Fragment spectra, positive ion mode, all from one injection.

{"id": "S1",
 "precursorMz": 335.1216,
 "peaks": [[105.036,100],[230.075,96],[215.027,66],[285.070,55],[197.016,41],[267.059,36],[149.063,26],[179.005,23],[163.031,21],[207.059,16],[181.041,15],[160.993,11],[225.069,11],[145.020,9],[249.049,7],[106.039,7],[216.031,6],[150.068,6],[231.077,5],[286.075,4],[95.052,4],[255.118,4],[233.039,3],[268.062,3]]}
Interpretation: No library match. Candidate ion formulas, none certain: C17H17F2N2O3+, score 0.08. Losses from the precursor: C5H8 to 267.059. tR 226 s.

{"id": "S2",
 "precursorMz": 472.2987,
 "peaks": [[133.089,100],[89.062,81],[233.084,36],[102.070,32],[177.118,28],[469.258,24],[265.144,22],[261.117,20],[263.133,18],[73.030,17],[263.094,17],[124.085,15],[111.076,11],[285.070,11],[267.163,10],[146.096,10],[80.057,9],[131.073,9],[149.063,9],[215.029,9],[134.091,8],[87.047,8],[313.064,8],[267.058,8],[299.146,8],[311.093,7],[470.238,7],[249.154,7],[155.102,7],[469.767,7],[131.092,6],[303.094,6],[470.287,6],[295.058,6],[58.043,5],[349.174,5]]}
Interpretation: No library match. No formula scored well. By mass alone: 89.062 C4H9O2+, 73.030 C3H5O2+. Often a marker: 89.062 (polyethylene glycol unit); isomers are possible. tR 232 s.

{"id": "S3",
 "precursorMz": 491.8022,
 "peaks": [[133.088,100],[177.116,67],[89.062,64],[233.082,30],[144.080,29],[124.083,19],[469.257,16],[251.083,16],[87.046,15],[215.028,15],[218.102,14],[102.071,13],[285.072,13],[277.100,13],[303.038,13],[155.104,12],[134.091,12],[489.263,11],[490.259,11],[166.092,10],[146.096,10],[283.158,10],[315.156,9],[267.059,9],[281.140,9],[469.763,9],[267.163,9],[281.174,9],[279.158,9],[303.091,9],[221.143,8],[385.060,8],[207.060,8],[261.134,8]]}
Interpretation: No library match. No formula scored well. By mass alone: 89.062 C4H9O2+, 87.046 C4H7O2+. Often a marker: 89.062 (polyethylene glycol unit); isomers are possible. tR 233 s.

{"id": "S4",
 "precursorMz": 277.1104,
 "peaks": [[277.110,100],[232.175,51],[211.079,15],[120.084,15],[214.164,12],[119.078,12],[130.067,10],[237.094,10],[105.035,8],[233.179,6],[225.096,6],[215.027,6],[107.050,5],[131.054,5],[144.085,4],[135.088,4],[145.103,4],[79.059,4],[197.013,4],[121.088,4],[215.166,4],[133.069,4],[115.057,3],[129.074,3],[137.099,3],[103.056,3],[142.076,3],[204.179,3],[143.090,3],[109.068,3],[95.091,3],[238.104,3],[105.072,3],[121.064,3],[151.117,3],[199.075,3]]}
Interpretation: Ion formula probably C15H17O5+. This scan alone may not settle the call. Some main peaks are unassigned, so the spectrum may be mixed. tR 234 s.

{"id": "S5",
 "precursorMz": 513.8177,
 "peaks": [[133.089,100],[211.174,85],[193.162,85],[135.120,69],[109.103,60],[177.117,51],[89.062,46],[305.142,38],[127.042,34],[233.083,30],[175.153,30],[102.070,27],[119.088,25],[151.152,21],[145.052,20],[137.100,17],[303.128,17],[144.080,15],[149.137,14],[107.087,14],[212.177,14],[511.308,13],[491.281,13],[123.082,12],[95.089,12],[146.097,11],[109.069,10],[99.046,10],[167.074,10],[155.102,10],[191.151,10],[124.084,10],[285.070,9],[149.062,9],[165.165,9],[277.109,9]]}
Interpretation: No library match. No formula scored well. By mass alone: 165.165 C12H21+, 107.087 C8H11+, 89.062 C4H9O2+. Often a marker: 89.062 (polyethylene glycol unit); isomers are possible. tR 236 s.

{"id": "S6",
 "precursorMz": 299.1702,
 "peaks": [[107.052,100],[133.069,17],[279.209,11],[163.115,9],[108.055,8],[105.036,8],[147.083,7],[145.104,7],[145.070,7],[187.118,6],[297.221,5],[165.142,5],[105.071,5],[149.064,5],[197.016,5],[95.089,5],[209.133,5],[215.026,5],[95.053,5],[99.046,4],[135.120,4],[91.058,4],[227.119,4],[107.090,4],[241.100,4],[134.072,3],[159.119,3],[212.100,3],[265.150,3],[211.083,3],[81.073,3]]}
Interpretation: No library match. Candidate ion formulas, none certain: C16H27O3S+, score 0.10. tR 237 s.

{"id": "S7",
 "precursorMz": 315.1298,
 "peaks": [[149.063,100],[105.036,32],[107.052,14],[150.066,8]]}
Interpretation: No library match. Candidate ion formulas, none certain: C16H19N4OS+, score 0.32. tR 241 s.

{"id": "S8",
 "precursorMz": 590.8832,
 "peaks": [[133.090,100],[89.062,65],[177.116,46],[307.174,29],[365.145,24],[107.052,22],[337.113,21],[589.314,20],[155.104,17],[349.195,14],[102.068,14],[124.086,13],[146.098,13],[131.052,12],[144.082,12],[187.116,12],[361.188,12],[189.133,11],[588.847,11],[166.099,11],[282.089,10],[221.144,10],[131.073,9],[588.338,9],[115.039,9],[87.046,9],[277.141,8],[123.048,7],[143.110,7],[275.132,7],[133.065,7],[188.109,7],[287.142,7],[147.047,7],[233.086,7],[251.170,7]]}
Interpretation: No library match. No formula scored well. By mass alone: 89.062 C4H9O2+, 87.046 C4H7O2+. Often a marker: 89.062 (polyethylene glycol unit); isomers are possible. tR 246 s.

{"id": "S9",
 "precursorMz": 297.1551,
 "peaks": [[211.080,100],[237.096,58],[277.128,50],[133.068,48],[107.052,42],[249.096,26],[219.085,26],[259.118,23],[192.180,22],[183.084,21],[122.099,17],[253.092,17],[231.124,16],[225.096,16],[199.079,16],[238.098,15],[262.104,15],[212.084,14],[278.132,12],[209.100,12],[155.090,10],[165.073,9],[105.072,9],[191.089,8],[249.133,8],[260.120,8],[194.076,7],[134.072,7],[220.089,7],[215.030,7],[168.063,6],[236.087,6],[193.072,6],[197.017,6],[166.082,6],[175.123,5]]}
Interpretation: Reads as metal adduct ion. This scan alone may not settle the call. Confidence 0.50. tR 250 s.

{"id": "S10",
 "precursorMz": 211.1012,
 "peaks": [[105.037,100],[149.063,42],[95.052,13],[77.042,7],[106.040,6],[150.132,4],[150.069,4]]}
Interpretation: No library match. Candidate ion formulas, none certain: C8H19O4S+, score 0.37. tR 251 s.

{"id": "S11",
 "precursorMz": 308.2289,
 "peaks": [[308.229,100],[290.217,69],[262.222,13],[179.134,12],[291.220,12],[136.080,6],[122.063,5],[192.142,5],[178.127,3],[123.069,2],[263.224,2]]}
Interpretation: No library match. No formula scored well. Losses from the precursor: H2O to 290.217, CH2O2 to 262.222. tR 255 s.

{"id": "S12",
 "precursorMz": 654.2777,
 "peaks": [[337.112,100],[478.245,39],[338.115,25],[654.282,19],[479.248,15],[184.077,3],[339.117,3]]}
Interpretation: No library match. Candidate ion formulas, none certain: C31H44NO14+, score 0.25. Losses from the precursor: C6H8O6 to 478.245. tR 259 s.

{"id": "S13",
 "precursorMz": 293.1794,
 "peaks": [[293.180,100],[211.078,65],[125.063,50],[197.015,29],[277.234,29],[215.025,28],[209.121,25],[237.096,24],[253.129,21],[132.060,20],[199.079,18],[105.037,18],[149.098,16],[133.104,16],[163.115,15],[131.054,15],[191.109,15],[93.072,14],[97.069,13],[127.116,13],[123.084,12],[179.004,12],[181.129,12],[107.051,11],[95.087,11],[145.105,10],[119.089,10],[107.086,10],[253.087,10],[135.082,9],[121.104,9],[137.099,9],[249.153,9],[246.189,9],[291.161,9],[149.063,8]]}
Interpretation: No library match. No formula scored well. By mass alone: 107.086 C8H11+, 95.087 C7H11+. tR 260 s.

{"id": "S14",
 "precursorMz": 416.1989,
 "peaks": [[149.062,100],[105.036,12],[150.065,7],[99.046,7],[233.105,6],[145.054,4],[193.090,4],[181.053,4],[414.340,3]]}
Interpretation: Ion formula probably C19H30NO9+. Confidence 0.67. tR 270 s.
Possible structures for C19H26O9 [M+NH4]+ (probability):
  0.17 O=C(O)CCC(=O)OCCOCCOCCOCCOC(=O)c1ccccc1 (in silico)
  0.83 not listed
Fragment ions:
  149.062 = C9H9O2+

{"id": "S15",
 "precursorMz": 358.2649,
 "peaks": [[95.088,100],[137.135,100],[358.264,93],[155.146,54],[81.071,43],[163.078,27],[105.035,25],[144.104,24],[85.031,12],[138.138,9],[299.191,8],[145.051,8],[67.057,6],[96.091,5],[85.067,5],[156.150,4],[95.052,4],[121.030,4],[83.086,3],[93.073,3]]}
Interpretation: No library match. No formula scored well. By mass alone: 95.088 C7H11+, 81.071 C6H9+. tR 281 s.

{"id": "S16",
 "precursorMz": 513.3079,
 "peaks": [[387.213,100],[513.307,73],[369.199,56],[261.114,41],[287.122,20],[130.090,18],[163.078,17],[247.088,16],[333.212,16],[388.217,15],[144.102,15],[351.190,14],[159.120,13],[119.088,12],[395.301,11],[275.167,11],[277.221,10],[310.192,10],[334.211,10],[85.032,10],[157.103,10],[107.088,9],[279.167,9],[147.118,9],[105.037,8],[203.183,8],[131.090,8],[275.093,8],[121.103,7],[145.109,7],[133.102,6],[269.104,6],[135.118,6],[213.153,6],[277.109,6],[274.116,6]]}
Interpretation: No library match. No formula scored well. By mass alone: 135.118 C10H15+, 121.103 C9H13+. tR 282 s.

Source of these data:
Sample origin: Homo sapiens
Instrument: maXis
Preparation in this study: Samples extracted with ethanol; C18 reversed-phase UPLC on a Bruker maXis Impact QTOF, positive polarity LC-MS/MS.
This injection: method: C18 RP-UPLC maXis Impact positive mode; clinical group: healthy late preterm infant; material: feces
